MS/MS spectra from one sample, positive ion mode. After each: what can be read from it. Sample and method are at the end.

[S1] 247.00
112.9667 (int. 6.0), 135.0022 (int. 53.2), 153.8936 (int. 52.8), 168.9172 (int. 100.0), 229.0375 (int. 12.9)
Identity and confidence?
Reads as inorganic or metal-containing ion. A better scan would help confirm this. Confidence 0.78. Observed at 1.4 min.

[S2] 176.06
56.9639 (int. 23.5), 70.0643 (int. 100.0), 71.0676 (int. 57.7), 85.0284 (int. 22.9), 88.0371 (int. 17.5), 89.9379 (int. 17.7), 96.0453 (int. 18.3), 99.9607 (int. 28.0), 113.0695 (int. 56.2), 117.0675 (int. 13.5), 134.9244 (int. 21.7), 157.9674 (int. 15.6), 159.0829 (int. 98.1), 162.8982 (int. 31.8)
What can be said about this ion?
Reads as inorganic or metal-containing ion. A better scan would help confirm this. Confidence 0.78. Observed at 1.4 min.

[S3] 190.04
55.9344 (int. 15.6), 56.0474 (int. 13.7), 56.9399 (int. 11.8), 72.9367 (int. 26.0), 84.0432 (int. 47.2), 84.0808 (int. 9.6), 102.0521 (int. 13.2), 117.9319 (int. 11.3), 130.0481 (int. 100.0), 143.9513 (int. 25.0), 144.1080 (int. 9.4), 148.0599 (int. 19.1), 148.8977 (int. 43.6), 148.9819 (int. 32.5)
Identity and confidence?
Reads as inorganic or metal-containing ion. A better scan would help confirm this. Confidence 0.78. Observed at 1.4 min.

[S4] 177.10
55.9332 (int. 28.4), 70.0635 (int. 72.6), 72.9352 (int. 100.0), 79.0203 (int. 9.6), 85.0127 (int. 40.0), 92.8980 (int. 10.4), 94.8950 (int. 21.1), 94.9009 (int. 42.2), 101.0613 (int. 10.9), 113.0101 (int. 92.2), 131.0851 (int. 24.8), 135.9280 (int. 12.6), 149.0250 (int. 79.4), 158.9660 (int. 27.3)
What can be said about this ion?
Reads as inorganic or metal-containing ion. A better scan would help confirm this. Confidence 0.78. Observed at 1.4 min.

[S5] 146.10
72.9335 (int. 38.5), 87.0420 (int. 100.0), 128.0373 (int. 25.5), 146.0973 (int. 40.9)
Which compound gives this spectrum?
Reads as inorganic or metal-containing ion. A better scan would help confirm this. Confidence 0.78. Observed at 1.4 min.

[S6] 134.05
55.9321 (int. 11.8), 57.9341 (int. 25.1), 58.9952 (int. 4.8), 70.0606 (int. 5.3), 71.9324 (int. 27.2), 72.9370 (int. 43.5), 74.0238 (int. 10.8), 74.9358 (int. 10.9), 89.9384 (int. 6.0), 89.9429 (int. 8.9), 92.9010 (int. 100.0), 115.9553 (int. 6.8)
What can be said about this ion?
Reads as inorganic or metal-containing ion. Confidence 0.80. Observed at 1.4 min.

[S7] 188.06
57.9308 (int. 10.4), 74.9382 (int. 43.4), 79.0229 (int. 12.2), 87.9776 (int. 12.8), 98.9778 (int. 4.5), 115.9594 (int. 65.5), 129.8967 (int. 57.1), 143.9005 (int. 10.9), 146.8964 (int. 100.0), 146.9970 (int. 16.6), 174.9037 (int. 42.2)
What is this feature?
Reads as inorganic or metal-containing ion. Confidence 0.80. Observed at 1.4 min.

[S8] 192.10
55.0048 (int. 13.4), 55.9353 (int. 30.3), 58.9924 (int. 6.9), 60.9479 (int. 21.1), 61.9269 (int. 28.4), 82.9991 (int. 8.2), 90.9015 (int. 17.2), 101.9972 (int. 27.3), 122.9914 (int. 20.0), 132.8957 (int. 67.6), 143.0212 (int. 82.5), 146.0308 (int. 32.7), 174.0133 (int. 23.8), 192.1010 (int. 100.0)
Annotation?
Reads as inorganic or metal-containing ion. A better scan would help confirm this. Confidence 0.78. Observed at 1.4 min.

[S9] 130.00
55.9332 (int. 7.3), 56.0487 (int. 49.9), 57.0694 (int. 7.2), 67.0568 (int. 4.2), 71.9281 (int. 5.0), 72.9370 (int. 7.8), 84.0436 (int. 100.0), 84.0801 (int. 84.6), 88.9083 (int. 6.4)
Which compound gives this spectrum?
Reads as inorganic or metal-containing ion. A better scan would help confirm this. Confidence 0.78. Observed at 1.4 min.

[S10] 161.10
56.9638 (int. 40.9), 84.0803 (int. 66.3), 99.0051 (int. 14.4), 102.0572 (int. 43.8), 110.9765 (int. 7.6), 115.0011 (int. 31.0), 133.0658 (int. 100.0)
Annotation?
Reads as inorganic or metal-containing ion. A better scan would help confirm this. Confidence 0.78. Observed at 1.4 min.

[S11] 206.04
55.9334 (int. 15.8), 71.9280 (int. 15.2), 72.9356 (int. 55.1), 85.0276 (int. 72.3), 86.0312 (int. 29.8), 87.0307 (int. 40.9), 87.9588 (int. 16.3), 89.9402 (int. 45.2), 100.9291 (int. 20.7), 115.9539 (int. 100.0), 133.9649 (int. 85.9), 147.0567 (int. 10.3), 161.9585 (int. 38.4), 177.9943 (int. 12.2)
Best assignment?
Reads as inorganic or metal-containing ion. Confidence 0.80. The spectrum may be mixed. Observed at 1.4 min.

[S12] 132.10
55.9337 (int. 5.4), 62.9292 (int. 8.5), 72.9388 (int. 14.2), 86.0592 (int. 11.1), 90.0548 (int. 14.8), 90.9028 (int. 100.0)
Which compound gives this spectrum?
No confident match or formula. Observed at 1.4 min.

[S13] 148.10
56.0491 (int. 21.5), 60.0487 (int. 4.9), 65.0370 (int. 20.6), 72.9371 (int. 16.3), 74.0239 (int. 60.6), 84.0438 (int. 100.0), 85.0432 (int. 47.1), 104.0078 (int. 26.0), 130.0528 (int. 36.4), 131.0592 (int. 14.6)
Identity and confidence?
Reads as inorganic or metal-containing ion. A better scan would help confirm this. Confidence 0.78. The spectrum may be mixed. Observed at 1.4 min.

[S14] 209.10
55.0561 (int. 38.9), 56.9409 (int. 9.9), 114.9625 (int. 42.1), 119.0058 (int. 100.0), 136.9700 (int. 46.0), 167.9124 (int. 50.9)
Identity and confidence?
Reads as inorganic or metal-containing ion. A better scan would help confirm this. Confidence 0.78. Observed at 1.4 min.

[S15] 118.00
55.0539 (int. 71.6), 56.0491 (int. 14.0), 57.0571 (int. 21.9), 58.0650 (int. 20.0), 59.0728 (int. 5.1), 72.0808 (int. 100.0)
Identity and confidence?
Reads as inorganic or metal-containing ion. A better scan would help confirm this. Confidence 0.78. Observed at 1.4 min.

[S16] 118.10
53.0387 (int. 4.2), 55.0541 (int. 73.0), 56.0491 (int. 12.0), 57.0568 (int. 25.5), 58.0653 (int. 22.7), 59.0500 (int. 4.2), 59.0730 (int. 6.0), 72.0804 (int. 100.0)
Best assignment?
Unassigned. Observed at 1.4 min.

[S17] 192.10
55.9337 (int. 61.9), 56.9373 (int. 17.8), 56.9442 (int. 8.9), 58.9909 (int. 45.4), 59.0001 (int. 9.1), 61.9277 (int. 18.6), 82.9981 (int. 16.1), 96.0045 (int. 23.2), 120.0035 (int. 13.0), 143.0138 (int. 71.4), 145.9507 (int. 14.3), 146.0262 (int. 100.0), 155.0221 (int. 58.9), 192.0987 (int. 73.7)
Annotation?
Reads as inorganic or metal-containing ion. A better scan would help confirm this. Confidence 0.78. Observed at 1.4 min.

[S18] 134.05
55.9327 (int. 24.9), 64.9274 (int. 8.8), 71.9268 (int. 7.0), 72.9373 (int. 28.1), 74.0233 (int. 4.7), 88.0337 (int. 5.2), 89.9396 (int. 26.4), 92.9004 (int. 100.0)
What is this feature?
Reads as inorganic or metal-containing ion. Confidence 0.80. Observed at 1.4 min.

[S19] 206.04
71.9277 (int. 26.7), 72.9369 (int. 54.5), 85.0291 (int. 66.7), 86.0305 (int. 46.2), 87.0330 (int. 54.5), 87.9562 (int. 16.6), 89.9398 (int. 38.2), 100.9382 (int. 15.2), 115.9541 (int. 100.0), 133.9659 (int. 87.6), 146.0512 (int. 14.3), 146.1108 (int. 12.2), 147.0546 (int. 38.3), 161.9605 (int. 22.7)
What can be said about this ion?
Reads as inorganic or metal-containing ion. Confidence 0.80. Observed at 1.4 min.

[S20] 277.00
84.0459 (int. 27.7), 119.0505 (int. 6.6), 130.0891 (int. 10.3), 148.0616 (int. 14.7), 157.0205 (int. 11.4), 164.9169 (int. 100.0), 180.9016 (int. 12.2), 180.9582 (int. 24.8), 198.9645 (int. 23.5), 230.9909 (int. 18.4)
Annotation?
Reads as inorganic or metal-containing ion. A better scan would help confirm this. Confidence 0.78. Observed at 1.4 min.

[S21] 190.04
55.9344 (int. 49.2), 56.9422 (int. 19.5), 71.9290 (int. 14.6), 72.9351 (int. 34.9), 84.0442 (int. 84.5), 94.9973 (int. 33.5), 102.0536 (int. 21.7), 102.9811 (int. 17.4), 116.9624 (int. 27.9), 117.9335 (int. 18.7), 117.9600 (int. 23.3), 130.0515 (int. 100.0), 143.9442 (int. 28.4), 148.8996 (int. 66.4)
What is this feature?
Reads as inorganic or metal-containing ion. A better scan would help confirm this. Confidence 0.78. Observed at 1.4 min.

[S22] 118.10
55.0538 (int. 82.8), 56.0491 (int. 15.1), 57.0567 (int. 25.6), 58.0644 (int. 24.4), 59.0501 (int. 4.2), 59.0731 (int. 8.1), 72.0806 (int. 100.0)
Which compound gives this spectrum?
Not annotated. Observed at 1.4 min.

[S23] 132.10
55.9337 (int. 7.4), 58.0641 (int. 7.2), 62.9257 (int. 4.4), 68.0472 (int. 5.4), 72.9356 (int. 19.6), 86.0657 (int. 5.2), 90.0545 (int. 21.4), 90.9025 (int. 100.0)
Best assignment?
Unassigned. Observed at 1.4 min.

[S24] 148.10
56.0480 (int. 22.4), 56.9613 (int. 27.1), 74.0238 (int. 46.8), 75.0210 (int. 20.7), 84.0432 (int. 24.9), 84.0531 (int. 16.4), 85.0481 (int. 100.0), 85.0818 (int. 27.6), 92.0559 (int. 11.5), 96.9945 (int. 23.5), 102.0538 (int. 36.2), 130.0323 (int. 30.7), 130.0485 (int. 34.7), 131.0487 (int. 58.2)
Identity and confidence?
Reads as inorganic or metal-containing ion. A better scan would help confirm this. Confidence 0.78. The spectrum may be mixed. Observed at 1.4 min.

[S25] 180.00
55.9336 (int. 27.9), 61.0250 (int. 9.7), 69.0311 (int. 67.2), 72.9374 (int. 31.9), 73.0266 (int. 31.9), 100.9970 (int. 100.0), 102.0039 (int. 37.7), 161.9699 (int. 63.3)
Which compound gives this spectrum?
Reads as inorganic or metal-containing ion. A better scan would help confirm this. Confidence 0.78. Observed at 1.4 min.

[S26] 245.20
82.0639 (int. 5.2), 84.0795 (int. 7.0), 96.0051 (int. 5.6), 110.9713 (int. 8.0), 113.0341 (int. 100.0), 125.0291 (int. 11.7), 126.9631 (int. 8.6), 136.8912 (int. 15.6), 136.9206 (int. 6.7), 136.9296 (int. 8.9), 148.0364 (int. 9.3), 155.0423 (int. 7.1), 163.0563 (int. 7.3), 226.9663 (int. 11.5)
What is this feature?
Reads as inorganic or metal-containing ion. A better scan would help confirm this. Confidence 0.78. Observed at 1.4 min.

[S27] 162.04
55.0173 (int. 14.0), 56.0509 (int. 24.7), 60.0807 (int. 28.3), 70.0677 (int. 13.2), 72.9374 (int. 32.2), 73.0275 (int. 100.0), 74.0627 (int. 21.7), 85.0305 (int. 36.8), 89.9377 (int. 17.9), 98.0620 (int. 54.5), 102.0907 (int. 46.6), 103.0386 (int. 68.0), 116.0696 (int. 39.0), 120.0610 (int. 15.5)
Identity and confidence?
Unknown. Observed at 1.4 min.

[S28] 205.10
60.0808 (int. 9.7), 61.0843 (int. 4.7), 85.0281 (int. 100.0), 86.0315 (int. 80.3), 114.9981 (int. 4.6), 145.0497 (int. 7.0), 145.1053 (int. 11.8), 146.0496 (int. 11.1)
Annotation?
Reads as inorganic or metal-containing ion. A better scan would help confirm this. Confidence 0.78. Observed at 1.4 min.

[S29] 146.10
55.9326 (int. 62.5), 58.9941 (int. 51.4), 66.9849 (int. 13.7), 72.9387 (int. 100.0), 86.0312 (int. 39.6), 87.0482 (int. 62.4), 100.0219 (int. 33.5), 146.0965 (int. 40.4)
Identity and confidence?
Reads as inorganic or metal-containing ion. A better scan would help confirm this. Confidence 0.78. Observed at 1.4 min.

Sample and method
Organism: Mus musculus
Instrument: ABI Sciex 5600 TripleTOF
Material: serum
Genotype: wild type
Treatment: untreated control
Run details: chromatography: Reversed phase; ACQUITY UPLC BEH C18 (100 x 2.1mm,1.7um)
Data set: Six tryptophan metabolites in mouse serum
